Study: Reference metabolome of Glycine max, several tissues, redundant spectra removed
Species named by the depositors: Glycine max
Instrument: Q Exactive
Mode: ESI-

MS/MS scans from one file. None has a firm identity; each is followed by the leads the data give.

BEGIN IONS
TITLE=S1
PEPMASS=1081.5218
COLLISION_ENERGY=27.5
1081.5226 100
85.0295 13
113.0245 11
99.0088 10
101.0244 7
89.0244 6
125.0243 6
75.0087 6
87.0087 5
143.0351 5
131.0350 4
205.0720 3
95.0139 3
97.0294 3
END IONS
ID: By mass alone: 143.0351 C6H7O4-, 131.0350 C5H7O4-, 125.0243 C6H5O3-, 113.0245 C5H5O3-, 101.0244 C4H5O3-, 99.0088 C4H3O3-, 97.0294 C5H5O2-, 95.0139 C5H3O2-, 89.0244 C3H5O3-, 87.0087 C3H3O3-, 85.0295 C4H5O2-, 75.0087 C2H3O3-. Often a marker: 113.0245 (hexuronic acid or hexose fragment), 89.0244 (lactate); isomers are possible.

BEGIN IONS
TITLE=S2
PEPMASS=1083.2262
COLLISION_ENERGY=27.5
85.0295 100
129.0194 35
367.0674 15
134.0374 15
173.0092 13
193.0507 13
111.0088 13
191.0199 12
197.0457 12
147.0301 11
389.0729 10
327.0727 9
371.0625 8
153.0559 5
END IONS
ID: By mass alone: 173.0092 C6H5O6-, 153.0559 C8H9O3-, 129.0194 C5H5O4-, 111.0088 C5H3O3-, 85.0295 C4H5O2-.

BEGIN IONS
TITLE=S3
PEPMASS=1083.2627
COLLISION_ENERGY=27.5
85.0295 100 C4H5O2-
223.0615 59 C11H11O5-
197.0457 39 C9H9O5-
149.0245 32 C8H5O3-
127.0401 28 C6H7O3-
111.0089 26 C5H3O3-
164.0480 26 C9H8O3-•
129.0194 26 C5H5O4-
265.0721 25 C13H13O6-
121.0295 24 C7H5O2-
153.0558 21 C8H9O3-
99.0452 13 C5H7O2-
83.0139 11 C4H3O2-
171.0299 11 C7H7O5-
END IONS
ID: Tentative composition C50H51O27-.

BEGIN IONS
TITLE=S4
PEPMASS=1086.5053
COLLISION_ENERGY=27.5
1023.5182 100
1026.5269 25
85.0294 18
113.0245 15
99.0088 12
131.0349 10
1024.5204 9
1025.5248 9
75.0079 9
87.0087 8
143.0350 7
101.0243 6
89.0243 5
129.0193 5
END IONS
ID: By mass alone: 143.0350 C6H7O4-, 131.0349 C5H7O4-, 129.0193 C5H5O4-, 113.0245 C5H5O3-, 101.0243 C4H5O3-, 99.0088 C4H3O3-, 89.0243 C3H5O3-, 87.0087 C3H3O3-, 85.0294 C4H5O2-. Often a marker: 113.0245 (hexuronic acid or hexose fragment); isomers are possible.

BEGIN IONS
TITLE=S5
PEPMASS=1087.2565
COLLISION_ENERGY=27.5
85.0295 100 C4H5O2-
197.0458 33 C9H9O5-
223.0616 25 C11H11O5-
129.0194 21 C5H5O4-
111.0088 20 C5H3O3-
127.0401 18 C6H7O3-
265.0720 18 C13H13O6-
149.0245 18 C8H5O3-
233.0304 18 C8H9O8-
153.0558 17 C8H9O3-
121.0295 15 C7H5O2-
164.0482 14 C9H8O3-•
371.0626 12 C15H15O11-
83.0138 9 C4H3O2-
END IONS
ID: Tentative composition C49H51O28-.

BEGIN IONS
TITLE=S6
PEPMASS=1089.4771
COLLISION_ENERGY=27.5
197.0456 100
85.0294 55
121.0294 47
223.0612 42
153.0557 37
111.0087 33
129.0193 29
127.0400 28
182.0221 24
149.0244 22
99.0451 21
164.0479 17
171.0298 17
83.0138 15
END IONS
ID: By mass alone: 171.0298 C7H7O5-, 153.0557 C8H9O3-, 129.0193 C5H5O4-, 127.0400 C6H7O3-, 111.0087 C5H3O3-, 99.0451 C5H7O2-, 85.0294 C4H5O2-, 83.0138 C4H3O2-.

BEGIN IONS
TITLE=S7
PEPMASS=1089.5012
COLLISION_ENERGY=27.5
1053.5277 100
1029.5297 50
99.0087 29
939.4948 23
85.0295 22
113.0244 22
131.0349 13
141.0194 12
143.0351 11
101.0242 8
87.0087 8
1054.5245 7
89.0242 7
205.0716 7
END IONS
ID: By mass alone: 143.0351 C6H7O4-, 141.0194 C6H5O4-, 131.0349 C5H7O4-, 113.0244 C5H5O3-, 101.0242 C4H5O3-, 99.0087 C4H3O3-, 89.0242 C3H5O3-, 87.0087 C3H3O3-, 85.0295 C4H5O2-. Often a marker: 113.0244 (hexuronic acid or hexose fragment); isomers are possible.

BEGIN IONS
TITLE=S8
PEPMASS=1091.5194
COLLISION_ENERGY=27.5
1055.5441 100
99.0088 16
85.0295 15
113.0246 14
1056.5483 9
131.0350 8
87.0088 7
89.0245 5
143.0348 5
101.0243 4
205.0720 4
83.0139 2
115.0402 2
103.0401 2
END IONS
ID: Neutral losses: HCl to 1055.5441. By mass alone: 131.0350 C5H7O4-, 113.0246 C5H5O3-, 99.0088 C4H3O3-, 87.0088 C3H3O3-, 85.0295 C4H5O2-.

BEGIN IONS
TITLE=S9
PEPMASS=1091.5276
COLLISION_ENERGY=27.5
1031.5074 100 C50H79O22- (loss of C2H4O2)
85.0295 16 C4H5O2-
113.0244 15 C5H5O3-
101.0244 12 C4H5O3-
89.0244 9 C3H5O3-
161.0455 9 C6H9O5-
99.0087 9 C4H3O3-
221.0668 8 C8H13O7-
1032.5076 7
131.0349 5 C5H7O4-
95.0136 5 C5H3O2-
119.0349 4
83.0140 3
87.0086 3
END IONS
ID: C52H83O24-; most likely C50H80O22 as [M+CH3COO]-. No structure assigned.

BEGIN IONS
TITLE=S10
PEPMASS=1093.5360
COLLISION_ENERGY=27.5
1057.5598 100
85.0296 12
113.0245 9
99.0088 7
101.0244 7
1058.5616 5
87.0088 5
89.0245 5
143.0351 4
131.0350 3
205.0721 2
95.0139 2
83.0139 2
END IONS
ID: Neutral losses: HCl to 1057.5598. By mass alone: 113.0245 C5H5O3-, 101.0244 C4H5O3-, 99.0088 C4H3O3-, 85.0296 C4H5O2-.

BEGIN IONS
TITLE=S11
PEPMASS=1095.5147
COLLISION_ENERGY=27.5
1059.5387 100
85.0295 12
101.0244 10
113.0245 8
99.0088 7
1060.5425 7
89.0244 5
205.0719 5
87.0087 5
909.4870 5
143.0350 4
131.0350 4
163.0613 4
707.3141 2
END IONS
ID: Neutral losses: HCl to 1059.5387. By mass alone: 113.0245 C5H5O3-, 101.0244 C4H5O3-, 99.0088 C4H3O3-, 89.0244 C3H5O3-, 85.0295 C4H5O2-.

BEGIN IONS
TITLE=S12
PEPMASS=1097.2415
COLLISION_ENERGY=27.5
271.0615 100 C15H11O5-
151.0037 74
85.0295 56 C4H5O2-
475.1252 56 C23H23O11-
167.0350 45 C8H7O4-
119.0502 35 C8H7O-
193.0506 21 C10H9O4-
129.0193 21 C5H5O4-
111.0088 20 C5H3O3-
134.0374 18 C8H6O2-•
123.0452 18 C7H7O2-
107.0139 17
83.0139 16 C4H3O2-
152.0117 12 C7H4O4-•
END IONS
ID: Tentative composition C50H49O28-.

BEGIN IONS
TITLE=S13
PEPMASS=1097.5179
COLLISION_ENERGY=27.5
1097.5177 100 C54H81O23- (precursor)
99.0088 13 C4H3O3-
113.0245 13 C5H5O3-
125.0243 13 C6H5O3-
85.0295 10 C4H5O2-
101.0244 10 C4H5O3-
89.0245 8 C3H5O3-
95.0137 5 C5H3O2-
97.0295 4 C5H5O2-
87.0086 3 C3H3O3-
161.0453 3 C6H9O5-
83.0137 2 C4H3O2-
119.0347 2 C4H7O4-
835.4520 1 C37H71O20-
END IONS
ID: Tentative composition C54H81O23-.

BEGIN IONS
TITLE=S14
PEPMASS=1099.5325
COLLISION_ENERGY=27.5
1081.5222 100 C54H81O22- (loss of H2O)
1099.5323 35 C54H83O23- (precursor)
111.0087 34 C5H3O3-
941.5112 30 C48H77O18-
113.0244 23 C5H5O3-
85.0294 22 C4H5O2-
99.0087 16 C4H3O3-
139.0036 16
1039.5120 15 C52H79O21- (loss of C2H4O2)
101.0244 12 C4H5O3-
87.0086 10 C3H3O3-
1082.5282 9
143.0349 8 C6H7O4-
89.0243 6 C3H5O3-
END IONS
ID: Tentative composition C54H83O23-.

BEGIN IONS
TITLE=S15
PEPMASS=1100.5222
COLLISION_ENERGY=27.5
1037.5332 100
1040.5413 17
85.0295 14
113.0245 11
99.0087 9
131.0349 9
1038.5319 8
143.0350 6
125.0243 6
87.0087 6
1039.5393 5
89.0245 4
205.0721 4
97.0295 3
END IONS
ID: By mass alone: 143.0350 C6H7O4-, 131.0349 C5H7O4-, 125.0243 C6H5O3-, 113.0245 C5H5O3-, 99.0087 C4H3O3-, 87.0087 C3H3O3-, 85.0295 C4H5O2-.

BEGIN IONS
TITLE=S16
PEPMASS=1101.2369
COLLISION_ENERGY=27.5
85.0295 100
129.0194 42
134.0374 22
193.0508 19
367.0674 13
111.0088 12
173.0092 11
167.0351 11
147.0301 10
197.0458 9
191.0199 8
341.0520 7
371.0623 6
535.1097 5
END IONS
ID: By mass alone: 173.0092 C6H5O6-, 129.0194 C5H5O4-, 111.0088 C5H3O3-, 85.0295 C4H5O2-.

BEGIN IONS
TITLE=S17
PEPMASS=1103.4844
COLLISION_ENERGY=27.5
1103.4846 100 C56H67N10O14- (precursor)
1059.4598 35 C54H63N10O13- (loss of C2H4O)
130.0873 22 C6H12NO2-
119.0502 18 C8H7O-
205.0620 16 C10H9N2O3-
99.0199 15 C3H3N2O2-
141.0671 10 C6H9N2O2-
162.0562 10 C9H8NO2-
143.1191 9 C7H15N2O-
200.1408 9 C9H18N3O2-
113.0357 8 C4H5N2O2-
153.0671 7 C7H9N2O2-
179.0464 7 C8H7N2O3-
131.0376 7 C8H5NO-•
END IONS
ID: Tentative composition C56H67N10O14-. Class: Carboxylic acids and derivatives.

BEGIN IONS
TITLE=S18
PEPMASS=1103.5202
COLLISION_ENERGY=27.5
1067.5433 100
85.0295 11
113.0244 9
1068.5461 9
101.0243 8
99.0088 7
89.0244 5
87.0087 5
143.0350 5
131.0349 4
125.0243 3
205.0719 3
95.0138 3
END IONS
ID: Neutral losses: HCl to 1067.5433. By mass alone: 113.0244 C5H5O3-, 101.0243 C4H5O3-, 99.0088 C4H3O3-, 85.0295 C4H5O2-.

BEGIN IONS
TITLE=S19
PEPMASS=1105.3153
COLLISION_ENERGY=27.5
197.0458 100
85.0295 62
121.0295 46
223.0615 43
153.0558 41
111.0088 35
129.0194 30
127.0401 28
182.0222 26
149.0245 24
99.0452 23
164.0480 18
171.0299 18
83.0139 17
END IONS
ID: By mass alone: 171.0299 C7H7O5-, 153.0558 C8H9O3-, 129.0194 C5H5O4-, 127.0401 C6H7O3-, 111.0088 C5H3O3-, 99.0452 C5H7O2-, 85.0295 C4H5O2-, 83.0139 C4H3O2-.

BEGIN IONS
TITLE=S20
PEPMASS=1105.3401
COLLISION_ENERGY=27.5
99.0087 100 C4H3O3-
89.0244 65 C3H5O3-
149.0456 65 C5H9O5-
191.0563 36 C7H11O6-
269.0457 34 C15H9O5-
233.0668 28 C9H13O7-
203.0563 20 C8H11O6-
335.0988 20 C13H19O10-
131.0349 18 C5H7O4-
113.0245 16 C5H5O3-
101.0243 12 C4H5O3-
353.1093 9 C13H21O11-
125.0243 9 C6H5O3-
155.0350 7 C7H7O4-
END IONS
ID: Tentative composition C51H61O27-.

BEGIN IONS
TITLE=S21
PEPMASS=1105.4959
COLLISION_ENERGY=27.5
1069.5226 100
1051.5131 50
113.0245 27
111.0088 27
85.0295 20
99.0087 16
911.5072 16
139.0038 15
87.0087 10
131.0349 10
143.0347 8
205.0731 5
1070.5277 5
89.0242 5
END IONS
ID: By mass alone: 131.0349 C5H7O4-, 113.0245 C5H5O3-, 111.0088 C5H3O3-, 99.0087 C4H3O3-, 89.0242 C3H5O3-, 87.0087 C3H3O3-, 85.0295 C4H5O2-. Often a marker: 113.0245 (hexuronic acid or hexose fragment); isomers are possible.

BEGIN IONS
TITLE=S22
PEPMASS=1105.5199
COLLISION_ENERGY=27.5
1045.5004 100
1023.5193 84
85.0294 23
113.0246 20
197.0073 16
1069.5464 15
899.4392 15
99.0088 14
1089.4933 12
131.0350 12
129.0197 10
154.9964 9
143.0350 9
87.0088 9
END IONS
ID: Neutral losses: C2H4O2 to 1045.5004. By mass alone: 143.0350 C6H7O4-, 131.0350 C5H7O4-, 129.0197 C5H5O4-, 113.0246 C5H5O3-, 99.0088 C4H3O3-, 87.0088 C3H3O3-, 85.0294 C4H5O2-. Often a marker: 113.0246 (hexuronic acid or hexose fragment); isomers are possible.

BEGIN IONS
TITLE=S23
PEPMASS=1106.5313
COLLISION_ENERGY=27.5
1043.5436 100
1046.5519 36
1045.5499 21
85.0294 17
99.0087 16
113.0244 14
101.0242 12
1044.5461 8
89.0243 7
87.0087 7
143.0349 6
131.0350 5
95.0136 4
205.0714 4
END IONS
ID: By mass alone: 143.0349 C6H7O4-, 113.0244 C5H5O3-, 101.0242 C4H5O3-, 99.0087 C4H3O3-, 89.0243 C3H5O3-, 87.0087 C3H3O3-, 85.0294 C4H5O2-.

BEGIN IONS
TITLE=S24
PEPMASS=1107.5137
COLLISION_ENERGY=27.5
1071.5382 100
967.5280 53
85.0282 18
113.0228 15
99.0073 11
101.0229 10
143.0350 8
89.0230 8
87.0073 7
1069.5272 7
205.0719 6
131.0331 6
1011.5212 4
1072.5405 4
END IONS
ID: Neutral losses: HCl to 1071.5382. By mass alone: 143.0350 C6H7O4-.

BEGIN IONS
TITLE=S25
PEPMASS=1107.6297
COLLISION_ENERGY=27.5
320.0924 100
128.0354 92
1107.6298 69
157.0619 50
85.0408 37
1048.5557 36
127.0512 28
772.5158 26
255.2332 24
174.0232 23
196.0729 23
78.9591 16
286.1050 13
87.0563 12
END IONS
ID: Neutral losses: C3H9N to 1048.5557. By mass alone: 157.0619 C6H9N2O3-, 128.0354 C5H6NO3-, 127.0512 C5H7N2O2-, 87.0563 C3H7N2O-, 85.0408 C3H5N2O-.

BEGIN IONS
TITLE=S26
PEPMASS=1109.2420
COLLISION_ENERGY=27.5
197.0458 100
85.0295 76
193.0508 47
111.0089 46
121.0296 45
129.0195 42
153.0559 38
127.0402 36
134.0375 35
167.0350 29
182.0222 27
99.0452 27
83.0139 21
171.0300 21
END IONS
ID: By mass alone: 171.0300 C7H7O5-, 153.0559 C8H9O3-, 129.0195 C5H5O4-, 127.0402 C6H7O3-, 111.0089 C5H3O3-, 99.0452 C5H7O2-, 85.0295 C4H5O2-, 83.0139 C4H3O2-.

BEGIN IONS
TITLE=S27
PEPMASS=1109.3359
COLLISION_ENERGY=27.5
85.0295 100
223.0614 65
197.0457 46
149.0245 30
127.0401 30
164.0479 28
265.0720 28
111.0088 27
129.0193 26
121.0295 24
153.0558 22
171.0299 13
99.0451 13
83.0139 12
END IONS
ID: By mass alone: 171.0299 C7H7O5-, 153.0558 C8H9O3-, 129.0193 C5H5O4-, 127.0401 C6H7O3-, 111.0088 C5H3O3-, 99.0451 C5H7O2-, 85.0295 C4H5O2-, 83.0139 C4H3O2-.

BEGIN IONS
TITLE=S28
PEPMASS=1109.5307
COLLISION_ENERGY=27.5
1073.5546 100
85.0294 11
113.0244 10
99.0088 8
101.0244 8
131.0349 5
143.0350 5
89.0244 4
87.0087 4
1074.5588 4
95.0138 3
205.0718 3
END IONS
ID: Neutral losses: HCl to 1073.5546. By mass alone: 113.0244 C5H5O3-, 101.0244 C4H5O3-, 99.0088 C4H3O3-, 85.0294 C4H5O2-.

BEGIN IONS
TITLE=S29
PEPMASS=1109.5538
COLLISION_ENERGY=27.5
1109.5538 100 C56H85O22- (precursor)
85.0295 12 C4H5O2-
113.0245 10 C5H5O3-
99.0088 8 C4H3O3-
101.0244 6 C4H5O3-
87.0087 5 C3H3O3-
125.0243 4 C6H5O3-
143.0350 4 C6H7O4-
89.0244 4 C3H5O3-
95.0137 3 C5H3O2-
131.0350 3 C5H7O4-
83.0139 3 C4H3O2-
97.0296 3 C5H5O2-
205.0718 2 C8H13O6-
END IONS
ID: Tentative composition C56H85O22-.
